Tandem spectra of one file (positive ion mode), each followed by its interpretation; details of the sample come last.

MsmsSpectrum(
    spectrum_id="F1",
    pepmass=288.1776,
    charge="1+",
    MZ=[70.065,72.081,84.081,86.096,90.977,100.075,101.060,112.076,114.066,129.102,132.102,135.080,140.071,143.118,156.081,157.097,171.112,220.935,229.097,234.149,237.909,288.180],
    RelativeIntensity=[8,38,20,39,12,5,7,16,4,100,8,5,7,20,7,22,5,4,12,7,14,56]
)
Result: Small ions: 156.081 C11H10N+, 86.096 C5H12N+, 84.081 C5H10N+, 72.081 C4H10N+, 70.065 C4H8N+. Observed at 123 s.

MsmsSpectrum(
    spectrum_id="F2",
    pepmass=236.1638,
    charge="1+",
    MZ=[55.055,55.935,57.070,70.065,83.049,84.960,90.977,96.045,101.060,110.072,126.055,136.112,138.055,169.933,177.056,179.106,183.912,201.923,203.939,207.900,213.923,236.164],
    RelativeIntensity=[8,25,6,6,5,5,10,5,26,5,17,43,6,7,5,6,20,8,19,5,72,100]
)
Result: Ion formula C14H22NO2+; adduct and structure open. Observed at 105 s.

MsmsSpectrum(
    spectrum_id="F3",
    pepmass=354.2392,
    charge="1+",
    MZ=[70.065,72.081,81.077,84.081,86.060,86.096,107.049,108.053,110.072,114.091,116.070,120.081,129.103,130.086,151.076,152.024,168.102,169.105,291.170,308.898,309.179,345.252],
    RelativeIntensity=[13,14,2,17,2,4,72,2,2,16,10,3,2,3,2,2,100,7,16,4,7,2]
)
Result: Likely formula C18H28N2O4 ([M+NH4]+, ion C18H32N3O4+). Class: Carboxylic acids and derivatives. Observed at 130 s.
Peaks:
70.065: C4H8N+
72.081: C4H10N+
84.081: C5H10N+
86.096: C5H12N+
107.049: C7H7O+
114.091: C6H12NO+
116.070: C5H10NO2+
168.102: C9H14NO2+
291.170: C16H23N2O3+
309.179: C16H25N2O4+

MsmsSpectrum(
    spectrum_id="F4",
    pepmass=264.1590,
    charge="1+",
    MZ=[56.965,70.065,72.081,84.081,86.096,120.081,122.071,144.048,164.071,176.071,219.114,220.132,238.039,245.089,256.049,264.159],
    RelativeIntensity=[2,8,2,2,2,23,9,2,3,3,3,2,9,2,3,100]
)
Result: Ion formula probably C15H22NO3+. Observed at 90 s.
Peaks:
70.065: C4H8N+
72.081: C4H10N+
84.081: C5H10N+
86.096: C5H12N+
120.081: C8H10N+
164.071: C9H10NO2+
176.071: C10H10NO2+
220.132: C13H18NO2+
264.159: precursor

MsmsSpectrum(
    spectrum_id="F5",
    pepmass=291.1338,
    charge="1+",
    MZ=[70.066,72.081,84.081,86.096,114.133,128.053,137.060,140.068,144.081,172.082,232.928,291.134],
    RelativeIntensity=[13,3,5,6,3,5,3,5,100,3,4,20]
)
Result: Tentatively O=C(O)CCC(NCCc1c[nH]c2ccccc12)C(=O)O (C15H18N2O4, [M+H]+). Observed at 116 s.
Structure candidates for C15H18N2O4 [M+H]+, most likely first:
O=C(O)CCC(NCCc1c[nH]c2ccccc12)C(=O)O (0.57)
CC(=O)OC(C)C(NCc1c[nH]c2ccccc12)C(=O)O (0.06)
other (0.37)
Peaks:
70.066: C4H8N+
84.081: C5H10N+
86.096: C5H12N+
144.081: C10H10N+
291.134: precursor

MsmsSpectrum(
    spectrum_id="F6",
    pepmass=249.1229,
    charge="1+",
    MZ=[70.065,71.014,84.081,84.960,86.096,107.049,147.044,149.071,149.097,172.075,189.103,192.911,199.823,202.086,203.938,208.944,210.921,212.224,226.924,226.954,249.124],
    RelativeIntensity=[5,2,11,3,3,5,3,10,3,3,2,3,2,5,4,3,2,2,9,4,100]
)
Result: Ion formula probably C13H17N2O3+. Observed at 127 s.
Peaks:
70.065: C4H8N+
71.014: C3H3O2+
84.081: C5H10N+
86.096: C5H12N+
107.049: C7H7O+
147.044: C9H7O2+
149.071: C8H9N2O+
149.097: C10H13O+
172.075: C11H10NO+
189.103: C11H13N2O+
202.086: C12H12NO2+
249.124: precursor

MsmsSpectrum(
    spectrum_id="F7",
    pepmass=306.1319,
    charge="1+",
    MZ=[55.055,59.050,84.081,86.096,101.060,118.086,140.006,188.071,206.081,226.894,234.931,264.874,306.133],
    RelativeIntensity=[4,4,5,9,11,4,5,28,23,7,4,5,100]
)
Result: Ion formula probably C16H20NO5+. This scan alone may not settle the call. Observed at 80 s.
Peaks:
55.055: C4H7+
59.050: C3H7O+
84.081: C5H10N+
86.096: C5H12N+
101.060: C5H9O2+
118.086: C5H12NO2+
188.071: C11H10NO2+
206.081: C11H12NO3+
306.133: precursor

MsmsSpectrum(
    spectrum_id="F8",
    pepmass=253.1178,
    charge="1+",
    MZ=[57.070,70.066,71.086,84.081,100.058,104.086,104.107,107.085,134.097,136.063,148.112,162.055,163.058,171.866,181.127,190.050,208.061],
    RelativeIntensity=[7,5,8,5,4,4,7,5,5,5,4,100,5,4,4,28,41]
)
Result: Likely formula C12H13NO4 ([M+NH4]+, ion C12H17N2O4+). Observed at 91 s.
Peaks:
57.070: C4H9+
70.066: C4H8N+
71.086: C5H11+
84.081: C5H10N+
107.085: C8H11+
134.097: C9H12N+
148.112: C10H14N+
162.055: C9H8NO2+
190.050: C10H8NO3+
208.061: C10H10NO4+

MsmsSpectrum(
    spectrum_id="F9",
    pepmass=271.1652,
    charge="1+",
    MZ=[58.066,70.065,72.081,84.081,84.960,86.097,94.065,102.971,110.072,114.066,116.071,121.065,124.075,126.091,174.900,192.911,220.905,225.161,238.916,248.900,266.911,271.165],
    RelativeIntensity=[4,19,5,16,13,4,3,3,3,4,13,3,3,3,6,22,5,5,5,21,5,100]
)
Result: Ion formula probably C13H23N2O4+. Another ion of the same compound would help confirm this. Observed at 131 s.

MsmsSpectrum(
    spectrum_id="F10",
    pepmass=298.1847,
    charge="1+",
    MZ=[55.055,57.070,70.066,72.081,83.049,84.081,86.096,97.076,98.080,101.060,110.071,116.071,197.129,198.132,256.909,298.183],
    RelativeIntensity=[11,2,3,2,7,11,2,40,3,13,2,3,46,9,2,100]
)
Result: Small ions: 116.071 C5H10NO2+, 101.060 C5H9O2+, 97.076 C5H9N2+, 84.081 C5H10N+, 83.049 C5H7O+, 70.066 C4H8N+, 55.055 C4H7+. Observed at 124 s.

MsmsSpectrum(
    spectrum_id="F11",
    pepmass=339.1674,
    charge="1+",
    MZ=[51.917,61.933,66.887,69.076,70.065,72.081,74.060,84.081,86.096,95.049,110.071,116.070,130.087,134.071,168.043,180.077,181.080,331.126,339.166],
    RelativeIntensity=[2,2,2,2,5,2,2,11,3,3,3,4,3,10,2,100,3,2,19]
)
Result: Small ions: 134.071 C7H8N3+, 84.081 C5H10N+, 70.065 C4H8N+. Observed at 119 s.

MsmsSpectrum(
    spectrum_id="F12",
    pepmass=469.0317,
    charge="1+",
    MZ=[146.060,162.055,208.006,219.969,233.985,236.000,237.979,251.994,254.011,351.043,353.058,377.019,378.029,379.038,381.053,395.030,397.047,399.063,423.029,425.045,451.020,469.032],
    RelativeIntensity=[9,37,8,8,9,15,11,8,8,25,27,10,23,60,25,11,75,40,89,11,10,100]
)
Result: Neutral losses: H2O to 451.020, CH2O2 to 423.029, C2H2O3 to 395.030. Formula candidates: C18H11F2N2O11+ (score 0.36, explains 93%); C21H13N2O9S+ (score 0.18, explains 90%). Observed at 95 s.

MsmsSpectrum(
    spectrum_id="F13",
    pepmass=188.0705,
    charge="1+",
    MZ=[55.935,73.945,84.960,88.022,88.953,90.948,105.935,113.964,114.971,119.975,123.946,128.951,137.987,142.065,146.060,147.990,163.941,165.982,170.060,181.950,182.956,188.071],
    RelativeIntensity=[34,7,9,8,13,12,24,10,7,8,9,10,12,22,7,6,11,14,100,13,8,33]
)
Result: Ion formula C11H10NO2+; adduct and structure open. May be an in-source fragment. Observed at 105 s.

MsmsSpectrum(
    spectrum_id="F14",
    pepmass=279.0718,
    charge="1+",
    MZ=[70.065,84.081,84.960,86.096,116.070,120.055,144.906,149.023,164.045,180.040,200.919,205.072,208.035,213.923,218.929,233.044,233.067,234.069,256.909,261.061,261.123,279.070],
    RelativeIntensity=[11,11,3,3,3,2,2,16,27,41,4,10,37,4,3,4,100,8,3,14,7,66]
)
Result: Likely formula C11H10N4O5 ([M+H]+, ion C11H11N4O5+). Class: Carboxylic acids and derivatives. Observed at 125 s.
Structure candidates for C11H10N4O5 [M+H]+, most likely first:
CC(NC(=O)c1ccc2c(=O)[nH]c(=O)[nH]c2n1)C(=O)O (in silico) (0.13)
other (0.87)
Peaks:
149.023: C8H5O3+
164.045: C7H6N3O2+
180.040: C7H6N3O3+
205.072: C9H9N4O2+
208.035: C8H6N3O4+
233.067: C10H9N4O3+
261.061: C11H9N4O4+
279.070: precursor

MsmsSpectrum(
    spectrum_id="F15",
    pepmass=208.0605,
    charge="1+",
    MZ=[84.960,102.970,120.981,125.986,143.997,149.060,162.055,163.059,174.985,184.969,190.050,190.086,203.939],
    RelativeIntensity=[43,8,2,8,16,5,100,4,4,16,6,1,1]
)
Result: Reads as calcium adduct ion (CaC4H14N3O4+). Observed at 107 s.

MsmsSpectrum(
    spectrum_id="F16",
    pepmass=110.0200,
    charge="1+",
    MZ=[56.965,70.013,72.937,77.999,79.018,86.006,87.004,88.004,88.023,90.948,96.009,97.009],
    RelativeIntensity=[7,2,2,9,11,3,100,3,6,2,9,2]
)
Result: Reads as magnesium adduct ion (MgC2H7O2Na+). Observed at 93 s.

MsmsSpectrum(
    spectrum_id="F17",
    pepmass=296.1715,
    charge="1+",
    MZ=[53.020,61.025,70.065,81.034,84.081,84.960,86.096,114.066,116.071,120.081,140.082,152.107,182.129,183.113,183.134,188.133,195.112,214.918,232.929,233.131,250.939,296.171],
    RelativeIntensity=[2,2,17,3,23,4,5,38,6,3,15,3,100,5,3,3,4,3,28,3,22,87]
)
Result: Small ions: 116.071 C5H10NO2+, 86.096 C5H12N+, 84.081 C5H10N+, 70.065 C4H8N+. Observed at 133 s.

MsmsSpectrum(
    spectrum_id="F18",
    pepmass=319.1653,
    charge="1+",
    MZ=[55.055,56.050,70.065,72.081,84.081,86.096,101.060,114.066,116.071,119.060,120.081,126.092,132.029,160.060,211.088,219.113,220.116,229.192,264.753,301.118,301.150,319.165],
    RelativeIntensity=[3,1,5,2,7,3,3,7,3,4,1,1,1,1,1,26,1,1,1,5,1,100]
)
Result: Small ions: 119.060 C7H7N2+, 116.071 C5H10NO2+, 86.096 C5H12N+, 84.081 C5H10N+, 72.081 C4H10N+, 70.065 C4H8N+, 55.055 C4H7+. Formula candidates: C17H23N2O4+ (score 0.24, explains 73%). Observed at 133 s.

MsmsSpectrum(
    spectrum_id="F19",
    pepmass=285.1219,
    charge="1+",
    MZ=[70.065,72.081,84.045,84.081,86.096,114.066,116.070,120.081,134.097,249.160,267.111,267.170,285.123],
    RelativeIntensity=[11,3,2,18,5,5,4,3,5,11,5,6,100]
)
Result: Ion formula probably C14H18N2NaO3+. This scan alone may not settle the call. Observed at 123 s.
Structure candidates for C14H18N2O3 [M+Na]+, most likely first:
Prolylyphenylalanine, O=C(O)C(Cc1ccccc1)NC(=O)C1CCCN1 (0.13)
other (0.87)
Peaks:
70.065: C4H8N+
72.081: C4H10N+
84.045: C4H6NO+
84.081: C5H10N+
86.096: C5H12N+
116.070: C5H10NO2+
120.081: C8H10N+
134.097: C9H12N+
267.111: C14H16N2NaO2+
285.123: precursor

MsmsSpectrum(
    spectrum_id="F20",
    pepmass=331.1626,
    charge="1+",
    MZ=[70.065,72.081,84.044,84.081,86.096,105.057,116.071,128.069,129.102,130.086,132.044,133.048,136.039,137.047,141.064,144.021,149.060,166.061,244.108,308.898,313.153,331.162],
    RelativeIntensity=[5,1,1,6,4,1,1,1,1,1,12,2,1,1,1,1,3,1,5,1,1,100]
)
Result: Likely formula C16H24N2O4 ([M+Na]+, ion C16H24N2NaO4+). Class: Carboxylic acids and derivatives. Another ion of the same compound would help confirm this. Observed at 130 s.
Peaks:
70.065: C4H8N+
72.081: C4H10N+
84.044: C4H6NO+
84.081: C5H10N+
86.096: C5H12N+
105.057: C7H7N+•
116.071: C5H10NO2+
129.102: C6H13N2O+
130.086: C6H12NO2+
132.044: C8H6NO+
136.039: C7H6NO2+
149.060: C9H9O2+
313.153: C16H22N2NaO3+
331.162: precursor

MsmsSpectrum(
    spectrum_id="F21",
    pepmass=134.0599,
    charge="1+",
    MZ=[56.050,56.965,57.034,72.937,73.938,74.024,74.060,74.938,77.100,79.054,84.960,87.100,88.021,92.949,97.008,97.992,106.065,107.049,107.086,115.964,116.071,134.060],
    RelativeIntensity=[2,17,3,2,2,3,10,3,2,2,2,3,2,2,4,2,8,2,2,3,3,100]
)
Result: Ion formula probably C8H8NO+. Observed at 95 s.

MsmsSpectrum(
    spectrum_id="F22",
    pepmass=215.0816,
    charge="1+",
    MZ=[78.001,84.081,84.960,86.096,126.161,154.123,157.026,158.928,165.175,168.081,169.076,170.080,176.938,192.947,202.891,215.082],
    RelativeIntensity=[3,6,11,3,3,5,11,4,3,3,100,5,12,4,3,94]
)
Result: Ion formula probably C12H11N2O2+. Observed at 112 s.
Structure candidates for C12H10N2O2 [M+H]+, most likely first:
4,9-dihydro-3H-pyrido[3,4-b]indole-3-carboxylic acid, O=C(O)C1Cc2c([nH]c3ccccc23)C=N1 (0.35)
other (0.65)
Peaks:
169.076: C11H9N2+
215.082: precursor

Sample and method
Organism or sample type: Mus musculus
Mass spectrometer: Q Exactive
Preparation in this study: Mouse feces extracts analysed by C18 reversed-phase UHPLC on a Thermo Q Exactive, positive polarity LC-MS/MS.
Material: feces
Medium: normal chow diet
Genotype: wild type
Study: SEED - Fpr1
MassIVE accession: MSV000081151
